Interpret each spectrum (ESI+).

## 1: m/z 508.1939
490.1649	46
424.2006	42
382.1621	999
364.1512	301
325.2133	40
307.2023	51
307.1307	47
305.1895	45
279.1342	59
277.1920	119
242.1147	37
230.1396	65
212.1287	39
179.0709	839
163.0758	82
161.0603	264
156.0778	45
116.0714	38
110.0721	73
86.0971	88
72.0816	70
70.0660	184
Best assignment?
Fragments with one fitting formula: 110.0721 C5H8N3+, 86.0971 C5H12N+, 70.0660 C4H8N+. RT 6.5 min.

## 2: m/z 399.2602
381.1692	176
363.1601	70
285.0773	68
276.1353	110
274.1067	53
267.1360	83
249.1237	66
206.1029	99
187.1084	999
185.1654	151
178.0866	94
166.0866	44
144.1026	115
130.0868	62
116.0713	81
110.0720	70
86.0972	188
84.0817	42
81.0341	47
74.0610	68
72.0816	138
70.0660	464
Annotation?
Likely formula C19H34N4O5 ([M+H]+, ion C19H35N4O5+). Class: Polypeptides. Estimated probability 0.84. RT 6.6 min.

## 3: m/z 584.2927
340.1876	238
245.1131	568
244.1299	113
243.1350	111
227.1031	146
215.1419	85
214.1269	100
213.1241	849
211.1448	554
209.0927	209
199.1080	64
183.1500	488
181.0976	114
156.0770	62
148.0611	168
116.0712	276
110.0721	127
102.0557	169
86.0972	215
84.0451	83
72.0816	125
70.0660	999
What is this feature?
Fragments with one fitting formula: 116.0712 C5H10NO2+, 86.0972 C5H12N+, 70.0660 C4H8N+. Ranked ion formulas (unconfirmed): C26H42N5O10+ 0.29. RT 6.6 min.

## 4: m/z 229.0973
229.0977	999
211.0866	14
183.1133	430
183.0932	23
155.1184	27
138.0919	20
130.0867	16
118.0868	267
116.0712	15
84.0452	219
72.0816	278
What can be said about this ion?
Best ion formula, uncertain: C13H13N2O2+. This ion alone may not settle the call. RT 6.6 min.

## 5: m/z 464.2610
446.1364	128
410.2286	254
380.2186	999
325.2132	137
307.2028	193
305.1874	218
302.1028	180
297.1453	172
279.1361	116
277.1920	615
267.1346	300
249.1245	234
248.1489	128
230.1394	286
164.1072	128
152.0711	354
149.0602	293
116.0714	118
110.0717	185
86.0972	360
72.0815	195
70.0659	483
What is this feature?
Fragments with one fitting formula: 152.0711 C8H10NO2+, 86.0972 C5H12N+, 70.0659 C4H8N+. RT 6.5 min.

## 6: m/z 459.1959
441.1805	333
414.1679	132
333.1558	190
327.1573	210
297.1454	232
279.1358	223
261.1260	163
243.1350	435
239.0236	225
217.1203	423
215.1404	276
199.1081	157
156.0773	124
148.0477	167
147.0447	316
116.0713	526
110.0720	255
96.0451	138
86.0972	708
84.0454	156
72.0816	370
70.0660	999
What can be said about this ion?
Neutral losses: C6H10O5 to 297.1454. Fragments with one fitting formula: 116.0713 C5H10NO2+, 86.0972 C5H12N+, 70.0660 C4H8N+. RT 6.5 min.

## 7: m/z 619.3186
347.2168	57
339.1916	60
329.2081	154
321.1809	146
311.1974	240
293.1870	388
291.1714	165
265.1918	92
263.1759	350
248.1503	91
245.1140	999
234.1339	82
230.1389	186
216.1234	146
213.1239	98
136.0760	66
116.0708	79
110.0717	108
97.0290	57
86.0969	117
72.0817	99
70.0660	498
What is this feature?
Fragments with one fitting formula: 110.0717 C5H8N3+, 86.0969 C5H12N+, 70.0660 C4H8N+. RT 6.5 min.

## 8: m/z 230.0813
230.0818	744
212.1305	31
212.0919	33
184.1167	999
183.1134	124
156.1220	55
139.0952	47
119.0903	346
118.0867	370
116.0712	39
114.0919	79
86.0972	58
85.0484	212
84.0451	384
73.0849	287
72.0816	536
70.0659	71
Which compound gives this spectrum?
Best ion formula, uncertain: C13H12NO3+. This ion alone may not settle the call. RT 6.5 min.

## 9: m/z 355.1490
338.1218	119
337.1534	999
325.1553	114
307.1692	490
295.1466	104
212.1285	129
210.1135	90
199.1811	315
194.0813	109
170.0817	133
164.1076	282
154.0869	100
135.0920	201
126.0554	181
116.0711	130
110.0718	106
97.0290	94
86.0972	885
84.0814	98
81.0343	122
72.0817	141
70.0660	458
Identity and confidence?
Fragments with one fitting formula: 164.1076 C10H14NO+, 86.0972 C5H12N+, 70.0660 C4H8N+. RT 6.5 min.

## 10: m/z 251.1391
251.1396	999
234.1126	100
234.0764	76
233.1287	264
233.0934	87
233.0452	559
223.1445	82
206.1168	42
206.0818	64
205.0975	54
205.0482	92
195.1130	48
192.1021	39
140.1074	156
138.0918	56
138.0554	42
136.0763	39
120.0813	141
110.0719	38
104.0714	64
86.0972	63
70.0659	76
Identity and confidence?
Neutral losses: H2O to 233.1287, CO to 223.1445, C2H7N to 206.0818. Best ion formula, uncertain: C13H19N2O3+. Estimated probability 0.84. RT 6.5 min.

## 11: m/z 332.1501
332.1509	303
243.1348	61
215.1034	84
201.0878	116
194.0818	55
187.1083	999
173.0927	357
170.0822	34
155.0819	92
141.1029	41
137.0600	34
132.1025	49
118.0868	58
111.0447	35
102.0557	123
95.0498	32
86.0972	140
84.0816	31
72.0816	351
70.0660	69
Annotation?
Fragments with one fitting formula: 173.0927 C7H13N2O3+, 86.0972 C5H12N+, 72.0816 C4H10N+. RT 6.5 min.

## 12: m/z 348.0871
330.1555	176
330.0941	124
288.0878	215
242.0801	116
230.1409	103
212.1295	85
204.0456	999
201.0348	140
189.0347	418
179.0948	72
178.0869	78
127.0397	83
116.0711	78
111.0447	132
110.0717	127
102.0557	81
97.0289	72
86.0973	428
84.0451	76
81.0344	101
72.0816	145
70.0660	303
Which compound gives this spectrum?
Fragments with one fitting formula: 86.0973 C5H12N+, 72.0816 C4H10N+, 70.0660 C4H8N+. Ranked ion formulas (unconfirmed): C20H14NO5+ 0.34. RT 6.5 min.

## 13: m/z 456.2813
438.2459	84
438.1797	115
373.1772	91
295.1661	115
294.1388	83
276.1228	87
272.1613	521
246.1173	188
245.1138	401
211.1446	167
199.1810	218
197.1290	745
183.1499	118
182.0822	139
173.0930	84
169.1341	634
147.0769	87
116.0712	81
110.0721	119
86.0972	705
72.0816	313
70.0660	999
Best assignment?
Assigned ions: 197.1290 C10H17N2O2+, 70.0660 C4H8N+. Best ion formula, uncertain: C21H38N5O6+. Estimated probability 0.72. RT 6.6 min.

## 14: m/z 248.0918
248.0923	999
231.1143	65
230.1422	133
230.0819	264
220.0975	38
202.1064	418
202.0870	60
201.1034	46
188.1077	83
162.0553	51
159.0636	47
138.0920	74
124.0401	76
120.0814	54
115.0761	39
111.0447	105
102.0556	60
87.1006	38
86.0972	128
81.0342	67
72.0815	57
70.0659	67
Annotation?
Neutral losses: H2O to 230.0819, CH2O2 to 202.0870. Best ion formula, uncertain: C13H14NO4+. A better scan would help confirm this. RT 6.5 min.

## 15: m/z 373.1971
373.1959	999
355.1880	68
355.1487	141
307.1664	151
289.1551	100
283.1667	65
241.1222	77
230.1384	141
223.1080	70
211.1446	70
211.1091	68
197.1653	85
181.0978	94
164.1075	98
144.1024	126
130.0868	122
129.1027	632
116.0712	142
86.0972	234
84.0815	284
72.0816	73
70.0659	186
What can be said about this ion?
Neutral losses: H2O to 355.1880, C6H10O5 to 211.1446, C6H8O6 to 197.1653. Ranked ion formulas (unconfirmed): C17H29N2O7+ 0.89. If right, neutral C17H28N2O7, [M+H]+. Under C17H29N2O7+: fragment formulas: 129.1027 C6H13N2O+, 84.0815 C5H10N+. RT 6.5 min.

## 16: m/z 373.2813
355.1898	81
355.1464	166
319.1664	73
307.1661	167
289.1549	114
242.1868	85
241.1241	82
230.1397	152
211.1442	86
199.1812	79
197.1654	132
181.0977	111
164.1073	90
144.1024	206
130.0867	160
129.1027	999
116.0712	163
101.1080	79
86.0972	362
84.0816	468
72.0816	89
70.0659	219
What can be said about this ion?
Assigned ions: 129.1027 C6H13N2O+, 84.0816 C5H10N+. [M+H]+ of C18H36N4O4; a weak lead is Leu-Lys-Leu, CC(C)CC(N)C(=O)NC(CCCCN)C(=O)NC(CC(C)C)C(=O)O or something close to it. Estimated probability 0.50. RT 6.5 min.

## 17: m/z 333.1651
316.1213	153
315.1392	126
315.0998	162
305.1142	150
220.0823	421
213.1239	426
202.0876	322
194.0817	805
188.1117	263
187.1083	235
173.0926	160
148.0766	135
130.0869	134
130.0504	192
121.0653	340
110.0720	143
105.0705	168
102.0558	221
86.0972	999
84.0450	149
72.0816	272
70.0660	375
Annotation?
Neutral losses: C6H10O4 to 187.1083, C8H13NO5 to 130.0869. Best ion formula, uncertain: C14H25N2O7+. This ion alone may not settle the call. Estimated probability 0.83. RT 6.5 min.

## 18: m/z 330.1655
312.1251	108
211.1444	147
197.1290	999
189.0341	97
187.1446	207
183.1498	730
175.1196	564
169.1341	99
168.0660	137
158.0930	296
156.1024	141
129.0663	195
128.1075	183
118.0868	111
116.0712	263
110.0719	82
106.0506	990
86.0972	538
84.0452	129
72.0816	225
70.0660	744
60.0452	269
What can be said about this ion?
Ion formula C14H24N3O6+; adduct and structure open. A better scan would help confirm this. Estimated probability 0.94. RT 6.6 min.

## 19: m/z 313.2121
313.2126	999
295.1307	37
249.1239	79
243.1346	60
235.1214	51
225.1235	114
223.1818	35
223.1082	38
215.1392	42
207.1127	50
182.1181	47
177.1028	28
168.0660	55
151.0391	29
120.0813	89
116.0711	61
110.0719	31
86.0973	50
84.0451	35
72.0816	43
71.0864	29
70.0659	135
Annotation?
Fragments with one fitting formula: 120.0813 C8H10N+, 116.0711 C5H10NO2+, 70.0659 C4H8N+. RT 6.5 min.

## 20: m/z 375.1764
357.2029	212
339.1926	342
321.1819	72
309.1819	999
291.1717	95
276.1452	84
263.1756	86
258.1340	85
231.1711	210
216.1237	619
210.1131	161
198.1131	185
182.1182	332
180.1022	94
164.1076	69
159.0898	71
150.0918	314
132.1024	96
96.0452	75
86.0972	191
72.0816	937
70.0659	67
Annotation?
Best ion formula, uncertain: C16H27N2O8+. This ion alone may not settle the call. Estimated probability 0.85. RT 6.5 min.

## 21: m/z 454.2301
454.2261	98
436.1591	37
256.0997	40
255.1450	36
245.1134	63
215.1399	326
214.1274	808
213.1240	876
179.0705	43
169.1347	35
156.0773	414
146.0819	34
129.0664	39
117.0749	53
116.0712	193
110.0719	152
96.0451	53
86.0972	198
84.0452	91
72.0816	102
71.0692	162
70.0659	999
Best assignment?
Fragments with one fitting formula: 156.0773 C6H10N3O2+, 86.0972 C5H12N+, 70.0659 C4H8N+. RT 6.5 min.

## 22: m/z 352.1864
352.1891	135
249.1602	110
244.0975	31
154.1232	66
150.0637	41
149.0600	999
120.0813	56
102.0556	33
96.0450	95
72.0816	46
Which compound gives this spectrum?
Peaks explained: 249.1602 C14H21N2O2+, 149.0600 C9H9O2+, 96.0450 C5H6NO+. Best ion formula, uncertain: C17H26N3O5+. Estimated probability 0.86. RT 6.5 min.

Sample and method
Source given for the study: cereal vinegar sediment (food)
Instrument: Q Exactive HF-X
Study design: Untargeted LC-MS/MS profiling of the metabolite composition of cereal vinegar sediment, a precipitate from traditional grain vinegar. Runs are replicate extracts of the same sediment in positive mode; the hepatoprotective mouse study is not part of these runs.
Run details: method: positive mode, HSS T3, Q Exactive HF-X; extract: 80% methanol; material: cereal vinegar sediment
Dataset: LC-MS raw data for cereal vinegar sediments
